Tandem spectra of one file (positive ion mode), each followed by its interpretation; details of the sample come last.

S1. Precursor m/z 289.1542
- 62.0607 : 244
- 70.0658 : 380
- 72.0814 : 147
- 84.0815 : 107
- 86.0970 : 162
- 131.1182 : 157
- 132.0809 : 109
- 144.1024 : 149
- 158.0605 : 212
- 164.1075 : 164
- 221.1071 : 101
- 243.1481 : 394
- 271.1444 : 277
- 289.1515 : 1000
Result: Neutral losses: H2O to 271.1444. By mass alone: 164.1075 C10H14NO+, 144.1024 C7H14NO2+, 132.0809 C9H10N+, 131.1182 C6H15N2O+, 86.0970 C5H12N+, 84.0815 C5H10N+, 72.0814 C4H10N+, 70.0658 C4H8N+, 62.0607 C2H8NO+. Formula: undetermined. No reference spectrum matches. Observed at 449 s.

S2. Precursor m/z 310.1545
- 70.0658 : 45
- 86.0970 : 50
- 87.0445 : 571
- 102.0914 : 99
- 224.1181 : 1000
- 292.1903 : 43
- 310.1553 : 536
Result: Likely formula C18H19N3O2 ([M+H]+, ion C18H20N3O2+). Observed at 446 s.
Peak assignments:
- 310.1553 = precursor
- 224.1181 = C14H14N3+ (loss of C4H6O2)
- 102.0914 = C5H12NO+
- 87.0445 = C4H7O2+
- 86.0970 = C5H12N+
- 70.0658 = C4H8N+

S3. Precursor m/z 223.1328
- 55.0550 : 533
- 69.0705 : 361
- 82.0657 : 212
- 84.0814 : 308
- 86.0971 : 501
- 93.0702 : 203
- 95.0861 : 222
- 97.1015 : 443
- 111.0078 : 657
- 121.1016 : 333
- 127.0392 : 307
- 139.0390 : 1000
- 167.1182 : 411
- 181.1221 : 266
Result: Neutral losses: C2H2O to 181.1221. By mass alone: 167.1182 C9H15N2O+, 139.0390 C7H7O3+, 127.0392 C6H7O3+, 121.1016 C9H13+, 111.0078 C5H3O3+, 97.1015 C7H13+, 95.0861 C7H11+, 93.0702 C7H9+, 86.0971 C5H12N+, 84.0814 C5H10N+, 69.0705 C5H9+. Formula: undetermined. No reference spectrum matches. Observed at 448 s.

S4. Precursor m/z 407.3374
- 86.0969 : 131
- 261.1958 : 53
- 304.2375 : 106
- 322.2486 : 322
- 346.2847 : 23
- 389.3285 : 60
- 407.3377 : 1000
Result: Best ion formula, uncertain: C23H43N4O2+. Observed at 445 s.

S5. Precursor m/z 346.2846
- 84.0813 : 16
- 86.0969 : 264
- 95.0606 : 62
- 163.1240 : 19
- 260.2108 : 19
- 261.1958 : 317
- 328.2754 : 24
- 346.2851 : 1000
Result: The ion is C21H36N3O+. Observed at 446 s.
Peak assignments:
- 346.2851 = precursor
- 328.2754 = C21H34N3+ (loss of H2O)
- 163.1240 = C10H15N2+
- 95.0606 = C5H7N2+
- 86.0969 = C5H12N+
- 84.0813 = C5H10N+

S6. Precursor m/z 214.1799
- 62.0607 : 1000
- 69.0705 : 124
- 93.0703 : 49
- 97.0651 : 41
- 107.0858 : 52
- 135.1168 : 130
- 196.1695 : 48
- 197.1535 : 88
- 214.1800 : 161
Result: The ion is C12H24NO2+. Likely class: Organonitrogen compounds. Observed at 448 s.
Peak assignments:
- 214.1800 = precursor
- 197.1535 = C12H21O2+ (loss of NH3)
- 196.1695 = C12H22NO+ (loss of H2O)
- 135.1168 = C10H15+ (loss of C2H9NO2)
- 107.0858 = C8H11+
- 97.0651 = C6H9O+
- 93.0703 = C7H9+
- 69.0705 = C5H9+
- 62.0607 = C2H8NO+

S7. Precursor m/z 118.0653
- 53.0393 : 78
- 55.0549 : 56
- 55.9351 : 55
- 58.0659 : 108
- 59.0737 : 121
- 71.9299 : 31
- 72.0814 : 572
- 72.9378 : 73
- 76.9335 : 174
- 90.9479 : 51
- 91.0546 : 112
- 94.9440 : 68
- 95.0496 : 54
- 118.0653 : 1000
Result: The ion is C8H8N+. A better scan would help confirm this. Observed at 445 s.

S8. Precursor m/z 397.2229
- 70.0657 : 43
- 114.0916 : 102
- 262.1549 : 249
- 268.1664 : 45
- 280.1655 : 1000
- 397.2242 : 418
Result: Best ion formula, uncertain: C22H29N4O3+. Observed at 443 s.
Peak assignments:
- 397.2242 = precursor
- 280.1655 = C14H22N3O3+
- 268.1664 = C13H22N3O3+
- 262.1549 = C14H20N3O2+
- 114.0916 = C6H12NO+
- 70.0657 = C4H8N+

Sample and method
Species: Caenorhabditis elegans
MS platform: Q Exactive HF
Sample: method: MS2 acquisition: top5; genotype: wild type (N2); material: spent medium (exo-metabolome)
Project: Modular metabolite assembly in C. elegans depends on carboxylesterases and formation of lysosome-related organelles
